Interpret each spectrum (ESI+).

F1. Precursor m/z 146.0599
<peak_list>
  <ion mz="77.0384" intensity="5" label="C6H5+ (loss of C3H3NO)"/>
  <ion mz="91.0540" intensity="24" label="C7H7+ (loss of C2HNO)"/>
  <ion mz="117.0571" intensity="11" label="C8H7N+•"/>
  <ion mz="118.0645" intensity="9" label="C8H8N+ (loss of CO)"/>
  <ion mz="128.0490" intensity="26" label="C9H6N+ (loss of H2O)"/>
  <ion mz="144.0802" intensity="36"/>
  <ion mz="146.0604" intensity="100" label="C9H8NO+ precursor"/>
</peak_list>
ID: Best ion formula, uncertain: C9H8NO+. A better scan would help confirm this. It comes off at 1.2 min.

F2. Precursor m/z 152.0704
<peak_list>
  <ion mz="92.0495" intensity="11" label="C6H6N+ (loss of C2H4O2)"/>
  <ion mz="93.0332" intensity="7" label="C6H5O+ (loss of C2H5NO)"/>
  <ion mz="107.0607" intensity="6"/>
  <ion mz="109.0762" intensity="4"/>
  <ion mz="110.0601" intensity="100" label="C6H8NO+ (loss of C2H2O)"/>
  <ion mz="111.0625" intensity="5"/>
  <ion mz="122.0837" intensity="6"/>
  <ion mz="123.0912" intensity="19"/>
  <ion mz="135.0915" intensity="21"/>
  <ion mz="152.0710" intensity="10" label="C8H10NO2+ precursor"/>
</peak_list>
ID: C8H10NO2+; most likely C8H9NO2 as [M+H]+. No structure assigned. A better scan would help confirm this. It comes off at 1.3 min.
Possible structures for C8H9NO2 [M+H]+ (probability): N-[(E)-2-(furan-3-yl)ethenyl]acetamide, CC(=O)NC=Cc1ccoc1 0.09 | 3-Acetamidophenol, CC(=O)Nc1cccc(O)c1 0.03 | not listed 0.88

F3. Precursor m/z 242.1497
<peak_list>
  <ion mz="84.0442" intensity="59" label="C4H6NO+ (loss of C7H14N2O2)"/>
  <ion mz="86.0964" intensity="73" label="C5H12N+ (loss of C6H8N2O3)"/>
  <ion mz="129.0659" intensity="7" label="C5H9N2O2+ (loss of C6H11NO)"/>
  <ion mz="141.1040" intensity="4"/>
  <ion mz="169.1332" intensity="4"/>
  <ion mz="197.1286" intensity="73" label="C10H17N2O2+ (loss of CH3NO)"/>
  <ion mz="198.1313" intensity="6"/>
  <ion mz="225.1236" intensity="100" label="C11H17N2O3+ (loss of NH3)"/>
  <ion mz="226.1257" intensity="11"/>
  <ion mz="242.1505" intensity="6" label="C11H20N3O3+ precursor"/>
</peak_list>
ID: Tentatively CC(C)CC1NC(=O)C(CCC(N)=O)NC1=O or a related isomer (C11H19N3O3, [M+H]+). Class: Carboxylic acids and derivatives. It comes off at 1.4 min.
Possible structures for C11H19N3O3 [M+H]+ (probability): CC(C)CC1NC(=O)C(CCC(N)=O)NC1=O 0.63 | 3-(5-butan-2-yl-3,6-dioxopiperazin-2-yl)propanamide, CCC(C)C1NC(=O)C(CCC(N)=O)NC1=O (in silico) 0.03 | not listed 0.34

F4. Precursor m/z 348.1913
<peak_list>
  <ion mz="70.0651" intensity="6" label="C4H8N+"/>
  <ion mz="110.0600" intensity="55" label="C6H8NO+"/>
  <ion mz="111.0631" intensity="5"/>
  <ion mz="152.0704" intensity="68" label="C8H10NO2+ (loss of C8H17N2NaO2)"/>
  <ion mz="153.0728" intensity="6"/>
  <ion mz="169.1332" intensity="6" label="C9H17N2O+ (loss of C7H10NNaO3)"/>
  <ion mz="197.1283" intensity="100" label="C10H17N2O2+ (loss of C6H10NNaO2)"/>
  <ion mz="198.1321" intensity="11"/>
</peak_list>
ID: C16H27N3NaO4+; most likely C16H27N3O4 as [M+Na]+. No structure assigned. A better scan would help confirm this. It comes off at 1.7 min.
Possible structures for C16H27N3O4 [M+Na]+ (probability): Ile-Pro-Pro, CCC(C)C(N)C(=O)N1CCCC1C(=O)N1CCCC1C(=O)O 0.13 | Leu-Pro-Pro, CC(C)CC(N)C(=O)N1CCCC1C(=O)N1CCCC1C(=O)O 0.03 | not listed 0.84

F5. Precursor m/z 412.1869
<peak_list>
  <ion mz="70.0647" intensity="5" label="C4H8N+"/>
  <ion mz="107.0491" intensity="11" label="C7H7O+"/>
  <ion mz="110.0599" intensity="16" label="C6H8NO+"/>
  <ion mz="136.0755" intensity="17" label="C8H10NO+"/>
  <ion mz="152.0704" intensity="18" label="C8H10NO2+"/>
  <ion mz="155.0812" intensity="10" label="C7H11N2O2+"/>
  <ion mz="197.1279" intensity="5" label="C10H17N2O2+"/>
  <ion mz="219.1094" intensity="16"/>
  <ion mz="261.1235" intensity="100" label="C14H17N2O3+ (loss of C8H9NO2)"/>
  <ion mz="262.1276" intensity="17"/>
</peak_list>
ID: C22H26N3O5+; most likely C22H25N3O5 as [M+H]+. No structure assigned. It comes off at 1.8 min.

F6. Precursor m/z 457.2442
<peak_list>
  <ion mz="70.0650" intensity="9" label="C4H8N+"/>
  <ion mz="107.0490" intensity="8" label="C7H7O+"/>
  <ion mz="136.0754" intensity="17" label="C8H10NO+"/>
  <ion mz="154.0737" intensity="2"/>
  <ion mz="155.0811" intensity="7" label="C7H11N2O2+"/>
  <ion mz="197.1284" intensity="33" label="C10H17N2O2+"/>
  <ion mz="198.1310" intensity="4"/>
  <ion mz="233.1285" intensity="3"/>
  <ion mz="261.1230" intensity="100" label="C14H17N2O3+ (loss of C10H16N2O2)"/>
  <ion mz="262.1265" intensity="14"/>
</peak_list>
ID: Tentatively Mabetailiamide, CC(C)C1NC(=O)C2CCCN2C(=O)C(Cc2ccc(O)cc2)NC(=O)C2CCCN2C1=O or a related isomer (C24H32N4O5, [M+H]+). Class: Carboxylic acids and derivatives. It comes off at 1.9 min.
Possible structures for C24H32N4O5 [M+H]+ (probability): Mabetailiamide, CC(C)C1NC(=O)C2CCCN2C(=O)C(Cc2ccc(O)cc2)NC(=O)C2CCCN2C1=O 0.60 | not listed 0.40

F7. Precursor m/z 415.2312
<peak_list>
  <ion mz="197.1275" intensity="3"/>
  <ion mz="219.1104" intensity="100" label="C10H16N2NaO2+ (loss of C10H16N2O2)"/>
  <ion mz="220.1134" intensity="14"/>
  <ion mz="237.1212" intensity="15" label="C10H18N2NaO3+ (loss of C10H14N2O)"/>
</peak_list>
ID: Best ion formula, uncertain: C20H32N4NaO4+. It comes off at 2.0 min.

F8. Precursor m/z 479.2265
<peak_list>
  <ion mz="84.9598" intensity="13"/>
  <ion mz="253.0872" intensity="4" label="C16H13O3+"/>
  <ion mz="261.1224" intensity="4"/>
  <ion mz="271.0970" intensity="5"/>
  <ion mz="281.0815" intensity="10" label="C17H13O4+ (loss of C7H19N4NaO)"/>
  <ion mz="283.1052" intensity="100"/>
  <ion mz="284.1079" intensity="14"/>
  <ion mz="299.0910" intensity="10" label="C17H15O5+ (loss of C7H17N4Na)"/>
  <ion mz="317.1016" intensity="9" label="C16H14N4NaO2+ (loss of C8H18O3)"/>
</peak_list>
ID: C24H32N4NaO5+; most likely C24H32N4O5 as [M+Na]+. No structure assigned. This ion alone may not settle the call. It comes off at 2.0 min.

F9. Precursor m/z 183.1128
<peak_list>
  <ion mz="86.0965" intensity="57" label="C5H12N+ (loss of C4H3NO2)"/>
  <ion mz="112.0635" intensity="13"/>
  <ion mz="112.1121" intensity="14" label="C7H14N+ (loss of C2HNO2)"/>
  <ion mz="127.1232" intensity="43" label="C7H15N2+ (loss of C2O2)"/>
  <ion mz="140.1070" intensity="14" label="C8H14NO+ (loss of HNCO)"/>
  <ion mz="155.1179" intensity="100" label="C8H15N2O+ (loss of CO)"/>
  <ion mz="156.1206" intensity="16"/>
  <ion mz="157.1337" intensity="12"/>
  <ion mz="181.0968" intensity="13"/>
  <ion mz="183.1127" intensity="33" label="C9H15N2O2+ precursor"/>
</peak_list>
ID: C9H15N2O2+; most likely C9H14N2O2 as [M+H]+. No structure assigned. A better scan would help confirm this. It comes off at 2.2 min.

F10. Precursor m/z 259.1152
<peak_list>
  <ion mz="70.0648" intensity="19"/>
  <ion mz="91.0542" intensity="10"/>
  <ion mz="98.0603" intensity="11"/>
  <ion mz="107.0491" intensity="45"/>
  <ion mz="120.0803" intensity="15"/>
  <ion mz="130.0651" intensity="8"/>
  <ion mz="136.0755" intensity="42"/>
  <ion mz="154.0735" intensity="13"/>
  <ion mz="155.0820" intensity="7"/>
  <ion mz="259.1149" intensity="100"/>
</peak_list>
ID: Low-mass fragments fit 130.0651 C9H8N+, 120.0803 C8H10N+, 98.0603 C5H8NO+, 91.0542 C7H7+, 70.0648 C4H8N+. Formula: undetermined. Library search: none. It comes off at 2.4 min.

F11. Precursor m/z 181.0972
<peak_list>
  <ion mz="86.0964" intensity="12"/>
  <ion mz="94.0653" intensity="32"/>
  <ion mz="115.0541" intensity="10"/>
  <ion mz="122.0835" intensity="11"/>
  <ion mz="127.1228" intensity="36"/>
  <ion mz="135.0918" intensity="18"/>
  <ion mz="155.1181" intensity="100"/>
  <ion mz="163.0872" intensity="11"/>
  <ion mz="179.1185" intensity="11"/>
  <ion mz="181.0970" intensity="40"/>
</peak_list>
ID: Best ion formula, uncertain: C9H13N2O2+. It comes off at 2.6 min.

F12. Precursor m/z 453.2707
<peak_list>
  <ion mz="86.0968" intensity="17" label="C5H12N+"/>
  <ion mz="183.1497" intensity="6" label="C10H19N2O+"/>
  <ion mz="197.1284" intensity="28" label="C10H17N2O2+"/>
  <ion mz="211.1444" intensity="100" label="C11H19N2O2+"/>
  <ion mz="212.1478" intensity="13"/>
  <ion mz="225.1234" intensity="32" label="C11H17N2O3+"/>
  <ion mz="226.1269" intensity="7"/>
  <ion mz="243.1340" intensity="76" label="C11H19N2O4+"/>
  <ion mz="244.0940" intensity="9"/>
  <ion mz="244.1368" intensity="7"/>
</peak_list>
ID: Best ion formula, uncertain: C22H37N4O6+. It comes off at 2.8 min.

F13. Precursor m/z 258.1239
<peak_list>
  <ion mz="84.0442" intensity="10" label="C4H6NO+ (loss of C10H10N2O)"/>
  <ion mz="91.0544" intensity="9" label="C7H7+ (loss of C7H9N3O2)"/>
  <ion mz="103.0547" intensity="9" label="C8H7+ (loss of C6H9N3O2)"/>
  <ion mz="112.0503" intensity="10" label="C4H6N3O+ (loss of C10H10O)"/>
  <ion mz="120.0808" intensity="83" label="C8H10N+ (loss of C6H6N2O2)"/>
  <ion mz="130.0657" intensity="19" label="C9H8N+ (loss of C5H8N2O2)"/>
  <ion mz="186.0912" intensity="19" label="C12H12NO+ (loss of C2H4N2O)"/>
  <ion mz="230.1285" intensity="17" label="C13H16N3O+ (loss of CO)"/>
  <ion mz="256.1696" intensity="10"/>
  <ion mz="258.1236" intensity="100" label="C14H16N3O2+ precursor"/>
</peak_list>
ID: C14H16N3O2+; most likely C14H15N3O2 as [M+H]+. No structure assigned. It comes off at 3.0 min.
Possible structures (probability): 3-[(2R,5R)-5-benzyl-3,6-dioxopiperazin-2-yl]propanenitrile, N#CCCC1NC(=O)C(Cc2ccccc2)NC1=O as [M+H]+ 0.15 | Cyclo(S-Phe-S-Gln), NC(=O)CCC1NC(=O)C(Cc2ccccc2)NC1=O as [M+H-H2O]+ 0.06 | not listed 0.79

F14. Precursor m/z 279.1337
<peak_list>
  <ion mz="107.0502" intensity="4"/>
  <ion mz="147.0916" intensity="100" label="C9H11N2+ (piece *n1cnc2cc(C)c(C)cc21)"/>
  <ion mz="148.0946" intensity="9"/>
  <ion mz="149.0233" intensity="16" label="C8H5O3+ (loss of C6H14N2O)"/>
  <ion mz="277.1539" intensity="7"/>
  <ion mz="279.1341" intensity="12" label="C14H19N2O4+ precursor"/>
</peak_list>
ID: Likely alpha-ribazole, Cc1cc2ncn(C3OC(CO)C(O)C3O)c2cc1C (C14H18N2O4, [M+H]+). It comes off at 3.0 min.
Possible structures for C14H18N2O4 [M+H]+ (probability): alpha-ribazole, Cc1cc2ncn(C3OC(CO)C(O)C3O)c2cc1C 0.80 | not listed 0.20

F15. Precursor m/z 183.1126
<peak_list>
  <ion mz="86.0963" intensity="17" label="C5H12N+ (loss of C4H3NO2)"/>
  <ion mz="99.0551" intensity="14" label="C4H7N2O+ (loss of C5H8O)"/>
  <ion mz="115.0545" intensity="17"/>
  <ion mz="127.1229" intensity="33" label="C7H15N2+ (loss of C2O2)"/>
  <ion mz="135.0916" intensity="39" label="C8H11N2+ (loss of CH4O2)"/>
  <ion mz="136.0968" intensity="14"/>
  <ion mz="155.1176" intensity="100" label="C8H15N2O+ (loss of CO)"/>
  <ion mz="163.0869" intensity="14"/>
  <ion mz="181.0966" intensity="39"/>
  <ion mz="183.1118" intensity="29" label="C9H15N2O2+ precursor"/>
</peak_list>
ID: C9H15N2O2+; most likely C9H14N2O2 as [M+H]+. No structure assigned. A better scan would help confirm this. It comes off at 3.1 min.

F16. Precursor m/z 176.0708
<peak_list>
  <ion mz="91.0548" intensity="5" label="C7H7+ (loss of C3H3NO2)"/>
  <ion mz="103.0542" intensity="10" label="C8H7+ (loss of C2H3NO2)"/>
  <ion mz="118.0653" intensity="19" label="C8H8N+ (loss of C2H2O2)"/>
  <ion mz="128.0490" intensity="4" label="C9H6N+ (loss of CH4O2)"/>
  <ion mz="130.0651" intensity="100" label="C9H8N+ (loss of CH2O2)"/>
  <ion mz="131.0683" intensity="9"/>
  <ion mz="132.0446" intensity="10" label="C8H6NO+ (loss of C2H4O)"/>
  <ion mz="158.0599" intensity="18" label="C10H8NO+ (loss of H2O)"/>
  <ion mz="174.0551" intensity="4"/>
  <ion mz="176.0709" intensity="15" label="C10H10NO2+ precursor"/>
</peak_list>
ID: Tentatively Indole-3-acetic acid, O=C(O)Cc1c[nH]c2ccccc12 (C10H9NO2, [M+H]+). It comes off at 3.4 min.
Possible structures for C10H9NO2 [M+H]+ (probability): Indole-3-acetic acid, O=C(O)Cc1c[nH]c2ccccc12 0.68 | not listed 0.32

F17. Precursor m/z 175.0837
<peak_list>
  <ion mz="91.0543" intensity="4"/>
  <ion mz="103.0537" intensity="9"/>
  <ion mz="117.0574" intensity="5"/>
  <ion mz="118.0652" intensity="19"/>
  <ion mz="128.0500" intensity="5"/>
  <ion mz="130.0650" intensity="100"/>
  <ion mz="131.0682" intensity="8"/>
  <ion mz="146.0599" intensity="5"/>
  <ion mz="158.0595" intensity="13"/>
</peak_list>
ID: Composition C8H12N2NaO+; not identified further. This ion alone may not settle the call. Much of the strong signal is not assigned to this ion. It comes off at 3.4 min.

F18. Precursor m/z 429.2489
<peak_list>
  <ion mz="70.0654" intensity="3"/>
  <ion mz="86.0969" intensity="4" label="C5H12N+"/>
  <ion mz="120.0815" intensity="3"/>
  <ion mz="183.1494" intensity="6" label="C10H19N2O+"/>
  <ion mz="211.1443" intensity="100" label="C11H19N2O2+"/>
  <ion mz="212.1472" intensity="13"/>
  <ion mz="219.1114" intensity="11" label="C12H15N2O2+"/>
  <ion mz="220.1040" intensity="4"/>
  <ion mz="233.1260" intensity="5"/>
</peak_list>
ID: Best ion formula, uncertain: C23H33N4O4+. This spectrum alone may not be enough to confirm it. It comes off at 3.4 min.

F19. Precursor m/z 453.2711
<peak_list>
  <ion mz="84.0437" intensity="4"/>
  <ion mz="86.0967" intensity="8" label="C5H12N+"/>
  <ion mz="132.1027" intensity="6" label="C6H14NO2+"/>
  <ion mz="197.1281" intensity="8" label="C10H17N2O2+"/>
  <ion mz="211.1440" intensity="100" label="C11H19N2O2+"/>
  <ion mz="212.1467" intensity="9"/>
  <ion mz="241.0940" intensity="7" label="C9H13N4O4+"/>
  <ion mz="243.1329" intensity="27" label="C11H19N2O4+"/>
  <ion mz="244.0943" intensity="12"/>
  <ion mz="245.1283" intensity="19" label="C14H17N2O2+"/>
</peak_list>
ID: Best ion formula, uncertain: C22H37N4O6+. It comes off at 3.4 min.

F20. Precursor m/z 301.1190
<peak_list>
  <ion mz="130.0653" intensity="15" label="C9H8N+ (loss of C7H9NO4)"/>
  <ion mz="157.0761" intensity="20" label="C10H9N2+ (loss of C6H8O4)"/>
  <ion mz="167.0603" intensity="31" label="C11H7N2+ (loss of C5H10O4)"/>
  <ion mz="185.0711" intensity="26" label="C11H9N2O+ (loss of C5H8O3)"/>
  <ion mz="211.0865" intensity="58" label="C13H11N2O+ (loss of C3H6O3)"/>
  <ion mz="239.0808" intensity="19" label="C14H11N2O2+ (loss of C2H6O2)"/>
  <ion mz="282.1230" intensity="22"/>
  <ion mz="283.1073" intensity="100" label="C16H15N2O3+ (loss of H2O)"/>
  <ion mz="284.1105" intensity="20"/>
  <ion mz="301.1188" intensity="46" label="C16H17N2O4+ precursor"/>
</peak_list>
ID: Tentatively 3,4,5-trihydroxy-1-(9H-pyrido[3,4-b]indol-1-yl)pentan-1-one, O=C(CC(O)C(O)CO)c1nccc2c1[nH]c1ccccc12 (C16H16N2O4, [M+H]+). It comes off at 3.9 min.
Possible structures for C16H16N2O4 [M+H]+ (probability): 3,4,5-trihydroxy-1-(9H-pyrido[3,4-b]indol-1-yl)pentan-1-one, O=C(CC(O)C(O)CO)c1nccc2c1[nH]c1ccccc12 0.55 | 3,4,5-trihydroxy-2-(9H-pyrido[3,4-b]indol-1-yl)pentanal, O=CC(c1nccc2c1[nH]c1ccccc12)C(O)C(O)CO 0.04 | not listed 0.41

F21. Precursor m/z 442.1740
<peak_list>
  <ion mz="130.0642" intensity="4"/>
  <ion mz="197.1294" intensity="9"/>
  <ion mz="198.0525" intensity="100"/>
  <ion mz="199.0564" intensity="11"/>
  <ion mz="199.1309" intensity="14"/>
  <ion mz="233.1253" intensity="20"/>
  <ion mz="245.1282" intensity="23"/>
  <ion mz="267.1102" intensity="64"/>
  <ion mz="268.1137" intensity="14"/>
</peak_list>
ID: Tentative formulas, best first: C19H29N3O7P+ 0.08. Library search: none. It comes off at 4.1 min.

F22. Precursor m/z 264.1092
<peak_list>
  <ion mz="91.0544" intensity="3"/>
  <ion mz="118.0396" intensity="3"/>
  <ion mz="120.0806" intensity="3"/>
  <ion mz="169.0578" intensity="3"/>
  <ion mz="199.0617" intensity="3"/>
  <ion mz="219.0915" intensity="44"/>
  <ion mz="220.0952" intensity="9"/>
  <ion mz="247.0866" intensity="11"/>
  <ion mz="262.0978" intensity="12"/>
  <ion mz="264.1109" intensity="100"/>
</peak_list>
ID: Low-mass fragments fit 120.0806 C8H10N+, 118.0396 C6H4N3+, 91.0544 C7H7+. Formula: undetermined. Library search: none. It comes off at 4.2 min.

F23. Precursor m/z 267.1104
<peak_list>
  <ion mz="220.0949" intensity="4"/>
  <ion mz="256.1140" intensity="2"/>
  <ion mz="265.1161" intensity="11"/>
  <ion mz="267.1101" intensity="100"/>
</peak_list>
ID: Best ion formula, uncertain: C14H16N2NaO2+. This ion alone may not settle the call. It comes off at 4.2 min.

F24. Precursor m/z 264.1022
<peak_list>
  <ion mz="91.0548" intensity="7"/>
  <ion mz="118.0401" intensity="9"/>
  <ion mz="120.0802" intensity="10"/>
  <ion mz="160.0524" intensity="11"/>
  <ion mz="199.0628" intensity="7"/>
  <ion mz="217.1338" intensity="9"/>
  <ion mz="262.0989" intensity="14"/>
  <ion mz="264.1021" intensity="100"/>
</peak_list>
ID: Best ion formula, uncertain: C17H14NO2+. A better scan would help confirm this. It comes off at 4.5 min.

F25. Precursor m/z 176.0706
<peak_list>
  <ion mz="103.0537" intensity="10" label="C8H7+ (loss of C2H3NO2)"/>
  <ion mz="104.0497" intensity="5" label="C7H6N+ (loss of C3H4O2)"/>
  <ion mz="128.0502" intensity="9" label="C9H6N+ (loss of CH4O2)"/>
  <ion mz="130.0650" intensity="100" label="C9H8N+ (loss of CH2O2)"/>
  <ion mz="131.0687" intensity="14"/>
  <ion mz="132.0444" intensity="8" label="C8H6NO+ (loss of C2H4O)"/>
  <ion mz="146.0606" intensity="7" label="C9H8NO+ (loss of CH2O)"/>
  <ion mz="148.0763" intensity="7" label="C9H10NO+ (loss of CO)"/>
  <ion mz="174.0550" intensity="12"/>
  <ion mz="176.0707" intensity="13" label="C10H10NO2+ precursor"/>
</peak_list>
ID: Tentatively Indole-3-acetic acid, O=C(O)Cc1c[nH]c2ccccc12 (C10H9NO2, [M+H]+). It comes off at 4.6 min.
Possible structures for C10H9NO2 [M+H]+ (probability): Indole-3-acetic acid, O=C(O)Cc1c[nH]c2ccccc12 0.68 | not listed 0.32

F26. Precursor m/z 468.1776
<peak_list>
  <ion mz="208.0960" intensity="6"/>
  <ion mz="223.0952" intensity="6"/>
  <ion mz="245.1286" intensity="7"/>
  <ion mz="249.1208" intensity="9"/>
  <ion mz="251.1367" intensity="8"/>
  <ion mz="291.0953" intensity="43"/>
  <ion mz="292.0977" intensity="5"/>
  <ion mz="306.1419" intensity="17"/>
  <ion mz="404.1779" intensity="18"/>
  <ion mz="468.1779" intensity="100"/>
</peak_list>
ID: Tentative formulas, best first: C19H31N3NaO7S+ 0.08. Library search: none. It comes off at 4.6 min.

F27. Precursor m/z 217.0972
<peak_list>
  <ion mz="100.0392" intensity="81" label="C4H6NO2+ (piece *C(=O)CNC(C)=O)"/>
  <ion mz="118.0650" intensity="67" label="C8H8N+ (piece *c1c[nH]c2ccccc12)"/>
  <ion mz="130.0650" intensity="100" label="C9H8N+ indolylmethyl (quinolinium)"/>
  <ion mz="131.0681" intensity="9"/>
  <ion mz="157.0760" intensity="75" label="C10H9N2+ (loss of C2H4O2)"/>
  <ion mz="158.0602" intensity="21" label="C10H8NO+ (piece *CC(=O)c1c[nH]c2ccccc12)"/>
  <ion mz="171.0915" intensity="9" label="C11H11N2+ (loss of CH2O2)"/>
  <ion mz="172.1115" intensity="23"/>
  <ion mz="175.0863" intensity="81" label="C10H11N2O+ (loss of C2H2O)"/>
  <ion mz="217.0974" intensity="20" label="C12H13N2O2+ precursor"/>
</peak_list>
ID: Likely N-Acetyl-beta-oxotryptamine, CC(=O)NCC(=O)c1c[nH]c2ccccc12 (C12H12N2O2, [M+H]+). Class: Indoles and derivatives. It comes off at 4.6 min.
Possible structures for C12H12N2O2 [M+H]+ (probability): N-Acetyl-beta-oxotryptamine, CC(=O)NCC(=O)c1c[nH]c2ccccc12 0.71 | N-[(1S)-1-(1H-indol-3-yl)-2-oxoethyl]acetamide, CC(=O)NC(C=O)c1c[nH]c2ccccc12 0.04 | not listed 0.25

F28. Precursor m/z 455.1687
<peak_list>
  <ion mz="70.0659" intensity="2"/>
  <ion mz="120.0806" intensity="7" label="C8H10N+"/>
  <ion mz="154.0728" intensity="2"/>
  <ion mz="211.1441" intensity="10"/>
  <ion mz="213.1595" intensity="2"/>
  <ion mz="217.1336" intensity="2"/>
  <ion mz="239.0790" intensity="100" label="C12H12N2NaO2+"/>
  <ion mz="240.0818" intensity="12"/>
  <ion mz="245.1286" intensity="47"/>
  <ion mz="246.1319" intensity="5"/>
</peak_list>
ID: Best ion formula, uncertain: C24H24N4NaO4+. It comes off at 4.6 min.

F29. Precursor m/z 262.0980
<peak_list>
  <ion mz="107.0496" intensity="5" label="C7H7O+ (loss of C9H5N3)"/>
  <ion mz="120.0813" intensity="4"/>
  <ion mz="136.0613" intensity="7"/>
  <ion mz="160.0525" intensity="4"/>
  <ion mz="199.0629" intensity="4"/>
  <ion mz="217.0763" intensity="30" label="C15H9N2+ (loss of CH3NO)"/>
  <ion mz="218.0797" intensity="8"/>
  <ion mz="219.0915" intensity="10" label="C15H11N2+ (loss of HNCO)"/>
  <ion mz="245.1283" intensity="4"/>
  <ion mz="262.0971" intensity="100" label="C16H12N3O+ precursor"/>
</peak_list>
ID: C16H12N3O+; most likely C16H11N3O as [M+H]+. No structure assigned. It comes off at 4.6 min.
Possible structures for C16H11N3O [M+H]+ (probability): 10H-indolo[3,2-b]quinoline-11-carboxamide, NC(=O)c1c2ccccc2nc2c1[nH]c1ccccc12 0.49 | 5-cyanobenzo[b][1]benzazepine-11-carboxamide, N#CC1=Cc2ccccc2N(C(N)=O)c2ccccc21 0.03 | not listed 0.48

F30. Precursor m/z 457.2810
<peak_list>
  <ion mz="70.0654" intensity="8" label="C4H8N+"/>
  <ion mz="98.0600" intensity="2"/>
  <ion mz="120.0810" intensity="14" label="C8H10N+"/>
  <ion mz="136.0626" intensity="2"/>
  <ion mz="154.0742" intensity="3"/>
  <ion mz="211.1450" intensity="5" label="C11H19N2O2+"/>
  <ion mz="213.1593" intensity="6" label="C11H21N2O2+"/>
  <ion mz="217.1340" intensity="4"/>
  <ion mz="245.1287" intensity="100" label="C14H17N2O2+"/>
  <ion mz="246.1319" intensity="16"/>
</peak_list>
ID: Best ion formula, uncertain: C25H37N4O4+. This ion alone may not settle the call. It comes off at 4.7 min.

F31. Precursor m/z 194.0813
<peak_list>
  <ion mz="94.0653" intensity="36" label="C6H8N+ (loss of C4H4O3)"/>
  <ion mz="106.0656" intensity="15" label="C7H8N+ (loss of C3H4O3)"/>
  <ion mz="120.0443" intensity="10" label="C7H6NO+ (loss of C3H6O2)"/>
  <ion mz="120.0806" intensity="13" label="C8H10N+ (loss of C2H2O3)"/>
  <ion mz="130.0651" intensity="92" label="C9H8N+ (loss of CH2O2 + H2O)"/>
  <ion mz="131.0684" intensity="9"/>
  <ion mz="146.0601" intensity="34" label="C9H8NO+ (loss of CH4O2)"/>
  <ion mz="148.0755" intensity="100" label="C9H10NO+ (loss of CH2O2)"/>
  <ion mz="149.0792" intensity="9"/>
  <ion mz="176.0705" intensity="41" label="C10H10NO2+ (loss of H2O)"/>
</peak_list>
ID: Tentatively 4-(2-aminophenyl)-4-oxobutanoic acid, Nc1ccccc1C(=O)CCC(=O)O (C10H11NO3, [M+H]+). It comes off at 4.8 min.
Possible structures for C10H11NO3 [M+H]+ (probability): 4-(2-aminophenyl)-4-oxobutanoic acid, Nc1ccccc1C(=O)CCC(=O)O 0.53 | not listed 0.47

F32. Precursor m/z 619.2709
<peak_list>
  <ion mz="70.0654" intensity="6"/>
  <ion mz="167.0823" intensity="6"/>
  <ion mz="195.0769" intensity="5" label="C12H12NaO+"/>
  <ion mz="217.1338" intensity="20"/>
  <ion mz="245.1284" intensity="4"/>
  <ion mz="259.0757" intensity="6" label="C18H11O2+"/>
  <ion mz="321.1313" intensity="100"/>
  <ion mz="322.1352" intensity="16"/>
  <ion mz="360.1912" intensity="8"/>
  <ion mz="503.1954" intensity="9"/>
</peak_list>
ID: Best ion formula, uncertain: C30H44NaO12+. A better scan would help confirm this. It comes off at 5.1 min.

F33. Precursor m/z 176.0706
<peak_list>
  <ion mz="77.0386" intensity="1"/>
  <ion mz="103.0543" intensity="13" label="C8H7+ (loss of C2H3NO2)"/>
  <ion mz="104.0559" intensity="2"/>
  <ion mz="117.0574" intensity="2"/>
  <ion mz="128.0493" intensity="1"/>
  <ion mz="130.0650" intensity="100" label="C9H8N+ indolylmethyl (quinolinium)"/>
  <ion mz="131.0684" intensity="11"/>
  <ion mz="176.0707" intensity="9" label="C10H10NO2+ precursor"/>
</peak_list>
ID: Likely Indole-3-acetic acid, O=C(O)Cc1c[nH]c2ccccc12 (C10H9NO2, [M+H]+). It comes off at 5.2 min.
Possible structures for C10H9NO2 [M+H]+ (probability): Indole-3-acetic acid, O=C(O)Cc1c[nH]c2ccccc12 0.71 | not listed 0.29

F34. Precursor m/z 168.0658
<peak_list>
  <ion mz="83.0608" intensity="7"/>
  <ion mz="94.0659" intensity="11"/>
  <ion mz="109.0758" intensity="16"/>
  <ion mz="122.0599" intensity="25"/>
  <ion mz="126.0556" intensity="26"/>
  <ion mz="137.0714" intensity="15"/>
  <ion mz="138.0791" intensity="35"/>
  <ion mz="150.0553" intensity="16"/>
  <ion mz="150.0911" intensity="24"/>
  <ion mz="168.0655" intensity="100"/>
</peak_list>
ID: C8H10NO3+; most likely C8H9NO3 as [M+H]+. No structure assigned. It comes off at 5.2 min.

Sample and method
Sample origin: Burkholderia
MS platform: impact
Sample metadata: extract: ethyl acetate; time: 48 h; strain: Burkholderia cenocepacia K56-2; medium: LB
Study: Burkholderia trimethoprim LB
